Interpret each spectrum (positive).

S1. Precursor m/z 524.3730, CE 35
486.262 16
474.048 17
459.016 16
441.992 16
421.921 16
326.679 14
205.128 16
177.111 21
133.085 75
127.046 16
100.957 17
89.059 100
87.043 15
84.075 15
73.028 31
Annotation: Not annotated. The spectrum may be mixed. Observed at 0.1 min.

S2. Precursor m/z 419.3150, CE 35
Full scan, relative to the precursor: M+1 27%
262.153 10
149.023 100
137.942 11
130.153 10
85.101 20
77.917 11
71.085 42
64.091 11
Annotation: Likely Diisononyl phthalate, CC(C)CCCCCCOC(=O)c1ccccc1C(=O)OCCCCCCC(C)C or a close isomer (C26H42O4, [M+H]+). (p = 0.81). Observed at 0.1 min.
Candidates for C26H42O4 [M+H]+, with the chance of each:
- Diisononyl phthalate, CC(C)CCCCCCOC(=O)c1ccccc1C(=O)OCCCCCCC(C)C, p=0.33
- Bis(3,5,5-trimethylhexyl) phthalate, CC(CCOC(=O)c1ccccc1C(=O)OCCC(C)CC(C)(C)C)CC(C)(C)C, p=0.09
- bis(2,4-dimethylheptyl) benzene-1,2-dicarboxylate, CCCC(C)CC(C)COC(=O)c1ccccc1C(=O)OCC(C)CC(C)CCC, p=0.05
- Dinonyl phthalate, CCCCCCCCCOC(=O)c1ccccc1C(=O)OCCCCCCCCC, p=0.04
- not listed, p=0.49
Fragment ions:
- 149.023 = C8H5O3+
- 85.101 = C6H13+
- 71.085 = C5H11+

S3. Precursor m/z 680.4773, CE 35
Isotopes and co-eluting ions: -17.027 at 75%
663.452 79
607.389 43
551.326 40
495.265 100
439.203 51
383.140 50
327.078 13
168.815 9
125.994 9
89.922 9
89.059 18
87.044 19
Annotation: Tentative composition C42H67NO4P+. Observed at 0.1 min.

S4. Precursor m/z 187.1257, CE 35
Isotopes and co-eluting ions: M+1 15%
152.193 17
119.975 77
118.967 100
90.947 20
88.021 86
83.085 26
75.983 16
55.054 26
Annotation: Composition C9H19N2S+; not identified further. A better scan would help confirm this. Much of the strong signal is not assigned to this ion. Observed at 0.0 min.

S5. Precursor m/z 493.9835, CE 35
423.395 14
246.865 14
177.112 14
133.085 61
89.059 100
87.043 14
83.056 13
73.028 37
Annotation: Not annotated. The spectrum may be mixed. Observed at 0.1 min.

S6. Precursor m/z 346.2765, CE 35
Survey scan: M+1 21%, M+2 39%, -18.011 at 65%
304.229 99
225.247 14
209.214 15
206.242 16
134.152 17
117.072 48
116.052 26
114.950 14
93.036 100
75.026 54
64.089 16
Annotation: Tentative formulas, best first: C19H40NO2S+ (63% of fragment height). Losses from the precursor: C3H6 to 304.229. Observed at 0.1 min.

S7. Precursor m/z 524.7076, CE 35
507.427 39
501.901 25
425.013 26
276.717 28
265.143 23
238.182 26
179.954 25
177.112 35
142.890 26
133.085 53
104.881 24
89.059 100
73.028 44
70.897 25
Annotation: Not annotated. The spectrum may be mixed. Observed at 0.1 min.

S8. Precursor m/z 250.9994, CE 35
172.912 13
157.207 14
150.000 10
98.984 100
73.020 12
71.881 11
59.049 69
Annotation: Likely Bis-(1-chloro-2-propyl) phosphate, CC(CCl)OP(=O)(O)OC(C)CCl (C6H13Cl2O4P, [M+H]+). (p = 0.70) The spectrum may be mixed. Observed at 0.1 min.
Candidates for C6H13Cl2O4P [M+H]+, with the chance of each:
- Bis-(1-chloro-2-propyl) phosphate, CC(CCl)OP(=O)(O)OC(C)CCl, p=0.70
- not listed, p=0.30
Fragment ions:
- 59.049 = C3H7O+

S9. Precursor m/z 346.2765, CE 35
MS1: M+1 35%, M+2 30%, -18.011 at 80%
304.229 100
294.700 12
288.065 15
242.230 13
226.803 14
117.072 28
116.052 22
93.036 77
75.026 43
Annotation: Tentative formulas, best first: C19H40NO2S+ (71% of fragment height). Losses from the precursor: C3H6 to 304.229. Observed at 0.0 min.

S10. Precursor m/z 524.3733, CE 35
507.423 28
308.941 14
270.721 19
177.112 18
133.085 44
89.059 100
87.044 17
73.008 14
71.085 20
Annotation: No confident match or formula. The spectrum may be mixed. Observed at 0.1 min.

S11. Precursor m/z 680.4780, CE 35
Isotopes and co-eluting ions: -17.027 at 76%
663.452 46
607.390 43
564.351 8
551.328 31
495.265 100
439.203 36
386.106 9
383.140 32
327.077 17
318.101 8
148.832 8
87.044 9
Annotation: Tentatively Tris(2,4-di-tert-butylphenyl)phosphate, CC(C)(C)c1ccc(OP(=O)(Oc2ccc(C(C)(C)C)cc2C(C)(C)C)Oc2ccc(C(C)(C)C)cc2C(C)(C)C)c(C(C)(C)C)c1 (C42H63O4P, [M+NH4]+). (p = 0.60). Observed at 0.0 min.
Candidates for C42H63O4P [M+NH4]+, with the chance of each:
- Tris(2,4-di-tert-butylphenyl)phosphate, CC(C)(C)c1ccc(OP(=O)(Oc2ccc(C(C)(C)C)cc2C(C)(C)C)Oc2ccc(C(C)(C)C)cc2C(C)(C)C)c(C(C)(C)C)c1, p=0.60
- not listed, p=0.40
Fragment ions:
- 663.452 = C42H64O4P+ loss of NH3
- 607.390 = C38H56O4P+ loss of C4H11N
- 495.265 = C30H40O4P+
- 383.140 = C22H24O4P+
- 327.077 = C18H16O4P+

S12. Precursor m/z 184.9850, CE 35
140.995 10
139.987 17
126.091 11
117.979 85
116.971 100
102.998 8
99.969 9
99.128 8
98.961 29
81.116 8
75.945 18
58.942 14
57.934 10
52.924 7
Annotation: Reads as inorganic or metal-containing ion. (p = 0.80). Observed at 0.1 min.

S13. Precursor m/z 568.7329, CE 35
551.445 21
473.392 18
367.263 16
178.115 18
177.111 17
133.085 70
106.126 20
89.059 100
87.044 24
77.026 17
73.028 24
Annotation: Not annotated. The spectrum may be mixed. Observed at 0.1 min.

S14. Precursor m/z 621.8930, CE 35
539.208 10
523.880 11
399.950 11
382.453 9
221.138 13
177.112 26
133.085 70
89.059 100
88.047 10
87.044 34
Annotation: No confident match or formula. The spectrum may be mixed. Observed at 0.1 min.

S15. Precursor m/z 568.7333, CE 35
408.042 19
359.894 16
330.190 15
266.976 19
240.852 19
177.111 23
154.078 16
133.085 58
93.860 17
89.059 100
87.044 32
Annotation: Not annotated. The spectrum may be mixed. Observed at 0.1 min.

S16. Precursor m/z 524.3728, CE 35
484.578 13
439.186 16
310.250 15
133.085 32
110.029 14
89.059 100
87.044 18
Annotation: No annotation. The spectrum may be mixed. Observed at 0.0 min.

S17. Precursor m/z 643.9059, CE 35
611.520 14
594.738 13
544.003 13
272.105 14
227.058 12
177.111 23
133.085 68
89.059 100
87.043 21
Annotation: Unassigned. The spectrum may be mixed. Observed at 0.0 min.

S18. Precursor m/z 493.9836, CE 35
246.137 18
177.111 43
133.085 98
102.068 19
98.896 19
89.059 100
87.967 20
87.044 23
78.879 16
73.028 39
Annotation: Unknown. The spectrum may be mixed. Observed at 0.0 min.

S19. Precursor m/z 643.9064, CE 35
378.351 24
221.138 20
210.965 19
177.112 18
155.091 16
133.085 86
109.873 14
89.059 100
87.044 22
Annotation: Not annotated. The spectrum may be mixed. Observed at 0.1 min.

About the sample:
Organism: Homo sapiens
Instrument: Obitrap ID-X Tribrid
Sample metadata: decomposition stage: Skeletonised; method: HILIC, positive ESI, metabolomics; material: tibial bone; clinical group: deceased body donor; time: 872 days post-mortem
Dataset: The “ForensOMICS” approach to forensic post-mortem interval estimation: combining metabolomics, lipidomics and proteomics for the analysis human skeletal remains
